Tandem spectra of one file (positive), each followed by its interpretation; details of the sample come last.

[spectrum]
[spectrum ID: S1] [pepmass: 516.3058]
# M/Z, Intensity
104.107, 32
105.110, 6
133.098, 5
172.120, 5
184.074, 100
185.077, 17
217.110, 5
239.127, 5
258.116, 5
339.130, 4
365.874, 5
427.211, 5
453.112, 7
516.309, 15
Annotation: Tentatively the lipid LPC 18:4 (C26H46NO7P, [M+H]+). This scan alone may not settle the call. Estimated probability 0.51. RT 337 s.
Fragment ions: 104.107 = C5H14NO+ | 239.127 = C13H19O4+ | 516.309 = C26H47NO7P+ (precursor)

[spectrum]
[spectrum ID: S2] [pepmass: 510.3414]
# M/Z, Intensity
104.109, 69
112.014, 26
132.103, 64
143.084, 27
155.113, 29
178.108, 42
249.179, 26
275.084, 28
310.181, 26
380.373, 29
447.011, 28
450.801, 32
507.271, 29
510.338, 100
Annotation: Tentative composition C28H48NO7+. This scan alone may not settle the call. RT 339 s.

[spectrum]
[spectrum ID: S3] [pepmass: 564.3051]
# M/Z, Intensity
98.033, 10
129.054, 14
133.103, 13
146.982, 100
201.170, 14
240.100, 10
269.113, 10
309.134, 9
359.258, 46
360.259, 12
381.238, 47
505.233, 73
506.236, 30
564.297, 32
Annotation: Likely the lipid LPC 20:5 (C28H48NO7P, [M+Na]+). Estimated probability 0.75. RT 346 s.
Fragment ions: 129.054 = C6H9O3+ | 505.233 = C25H39NaO7P+

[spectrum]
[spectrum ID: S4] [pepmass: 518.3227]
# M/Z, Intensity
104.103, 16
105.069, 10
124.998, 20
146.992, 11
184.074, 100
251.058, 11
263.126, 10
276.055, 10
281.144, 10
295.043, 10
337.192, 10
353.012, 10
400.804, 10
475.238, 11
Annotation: Tentative composition C26H49NO7P+. Likely class: Glycerophospholipids. Estimated probability 0.60. RT 349 s.
Fragment ions: 105.069 = C8H9+ | 124.998 = C2H6O4P+ | 263.126 = C15H19O4+

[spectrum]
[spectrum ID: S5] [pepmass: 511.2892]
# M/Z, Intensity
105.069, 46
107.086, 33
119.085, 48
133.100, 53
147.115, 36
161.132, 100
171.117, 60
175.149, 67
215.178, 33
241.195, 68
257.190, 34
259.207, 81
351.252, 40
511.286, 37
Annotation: Tentatively the lipid MGMG 18:5 (C27H42O9, [M+H]+). This scan alone may not settle the call. Estimated probability 0.65. RT 349 s.
Fragment ions: 105.069 = C8H9+ | 107.086 = C8H11+ | 119.085 = C9H11+ | 133.100 = C10H13+ | 147.115 = C11H15+ | 161.132 = C12H17+ | 171.117 = C13H15+ | 175.149 = C13H19+ | 215.178 = C16H23+ | 241.195 = C18H25+ | 257.190 = C18H25O+ | 259.207 = C18H27O+ | 351.252 = C21H35O4+ | 511.286 = C27H43O9+ (precursor)

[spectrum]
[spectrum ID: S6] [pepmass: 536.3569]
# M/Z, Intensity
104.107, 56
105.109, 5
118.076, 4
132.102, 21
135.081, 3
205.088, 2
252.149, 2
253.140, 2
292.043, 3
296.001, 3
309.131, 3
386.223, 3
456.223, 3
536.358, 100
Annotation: Likely LDGCC 20:5, CCC=CCC=CCC=CCC=CCC=CCCCC(=O)OCC(O)COC(OCC[N+](C)(C)C)C(=O)[O-] or a close isomer (C30H49NO7, [M+H]+). Estimated probability 0.75. RT 358 s.
Fragment ions: 104.107 = C5H14NO+ | 132.102 = C6H14NO2+ | 135.081 = C9H11O+ | 253.140 = C14H21O4+ | 309.131 = C16H21O6+ | 536.358 = C30H50NO7+ (precursor)
Ranked candidates for C30H49NO7 [M+H]+: LDGCC 20:5, CCC=CCC=CCC=CCC=CCC=CCCCC(=O)OCC(O)COC(OCC[N+](C)(C)C)C(=O)[O-], p=43% | not listed, p=57%

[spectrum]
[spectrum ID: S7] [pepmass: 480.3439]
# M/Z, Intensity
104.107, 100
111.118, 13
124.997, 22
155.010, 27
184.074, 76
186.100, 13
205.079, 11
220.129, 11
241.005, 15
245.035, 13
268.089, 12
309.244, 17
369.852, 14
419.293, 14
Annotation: Likely the lipid LPC O-16:1 (C24H50NO6P, [M+H]+). Estimated probability 0.75. RT 359 s.
Fragment ions: 104.107 = C5H14NO+ | 111.118 = C8H15+ | 155.010 = C3H8O5P+ | 419.293 = C22H44O5P+

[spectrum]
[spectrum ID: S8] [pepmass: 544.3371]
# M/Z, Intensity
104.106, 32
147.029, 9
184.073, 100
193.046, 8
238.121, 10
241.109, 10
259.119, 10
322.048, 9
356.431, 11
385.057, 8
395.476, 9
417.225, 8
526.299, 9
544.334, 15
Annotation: Tentative composition C28H51NO7P+. Likely class: Glycerophospholipids. Estimated probability 0.74. RT 368 s.
Fragment ions: 104.106 = C5H14NO+ | 184.073 = C5H15NO4P+ | 544.334 = C28H51NO7P+ (precursor)

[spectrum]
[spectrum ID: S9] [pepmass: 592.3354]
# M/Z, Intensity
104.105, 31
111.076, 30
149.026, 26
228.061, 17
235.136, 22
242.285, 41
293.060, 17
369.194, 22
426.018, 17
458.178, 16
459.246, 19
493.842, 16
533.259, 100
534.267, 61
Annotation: Tentative composition C30H52NNaO7P+. This scan alone may not settle the call. Estimated probability 0.50. RT 375 s.
Fragment ions: 104.105 = C5H14NO+ | 111.076 = C5H12NaO+ | 242.285 = C16H36N+ | 533.259 = C27H43NaO7P+

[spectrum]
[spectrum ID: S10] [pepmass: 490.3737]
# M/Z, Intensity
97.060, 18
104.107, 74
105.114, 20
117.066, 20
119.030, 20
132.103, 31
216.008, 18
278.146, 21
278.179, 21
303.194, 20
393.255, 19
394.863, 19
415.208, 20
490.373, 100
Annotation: Tentative composition C26H52NO7+. This scan alone may not settle the call. Some main peaks are unassigned, so the spectrum may be mixed. RT 377 s.

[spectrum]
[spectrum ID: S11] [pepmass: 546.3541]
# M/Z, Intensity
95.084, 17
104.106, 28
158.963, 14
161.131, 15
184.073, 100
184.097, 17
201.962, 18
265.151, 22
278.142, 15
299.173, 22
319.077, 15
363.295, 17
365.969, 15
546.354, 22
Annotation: Tentative composition C28H53NO7P+. RT 379 s.

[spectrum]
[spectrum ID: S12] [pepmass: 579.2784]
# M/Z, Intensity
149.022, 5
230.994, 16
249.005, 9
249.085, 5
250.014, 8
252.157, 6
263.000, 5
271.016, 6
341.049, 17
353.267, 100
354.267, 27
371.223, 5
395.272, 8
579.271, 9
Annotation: Likely the lipid SQMG 16:0 (C25H48O11S, [M+Na]+). Estimated probability 0.79. RT 380 s.
Fragment ions: 341.049 = C9H18NaO10S+

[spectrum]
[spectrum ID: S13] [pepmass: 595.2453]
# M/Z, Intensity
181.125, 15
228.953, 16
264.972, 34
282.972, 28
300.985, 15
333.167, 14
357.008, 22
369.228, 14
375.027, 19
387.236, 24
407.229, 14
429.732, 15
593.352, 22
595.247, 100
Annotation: Tentative composition C28H45KO9P+. Another ion of the same compound would help confirm this. Estimated probability 0.73. RT 380 s.
Fragment ions: 300.985 = C9H11KO7P+ | 375.027 = C12H17KO9P+ | 595.247 = C28H45KO9P+ (precursor)

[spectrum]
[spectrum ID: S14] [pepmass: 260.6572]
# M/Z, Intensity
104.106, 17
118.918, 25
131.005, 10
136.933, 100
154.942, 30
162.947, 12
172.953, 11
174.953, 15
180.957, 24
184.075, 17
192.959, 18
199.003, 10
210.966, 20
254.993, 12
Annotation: Reads as inorganic or metal-containing ion. This scan alone may not settle the call. Estimated probability 0.71. RT 383 s.

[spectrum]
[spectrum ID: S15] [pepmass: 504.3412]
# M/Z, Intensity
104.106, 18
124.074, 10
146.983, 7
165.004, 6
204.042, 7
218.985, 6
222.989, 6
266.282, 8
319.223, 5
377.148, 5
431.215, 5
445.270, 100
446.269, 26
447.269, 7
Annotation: Tentatively the lipid LPC O-16:0 (C24H52NO6P, [M+Na]+). Estimated probability 0.58. RT 384 s.
Fragment ions: 104.106 = C5H14NO+ | 266.282 = C18H36N+ | 445.270 = C21H43NaO6P+ | 446.269 = C20H42NNaO6P+

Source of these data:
Source: Acropora yongei
Mass spectrometer: maXis
Preparation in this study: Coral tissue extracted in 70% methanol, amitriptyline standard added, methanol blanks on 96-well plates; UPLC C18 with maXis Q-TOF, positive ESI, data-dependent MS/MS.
Method: C18 UPLC, positive ESI, maXis Q-TOF
Extract: 70% methanol
Material: coral tissue extract
Data set: Coral response to environmental and endogenous stimuli
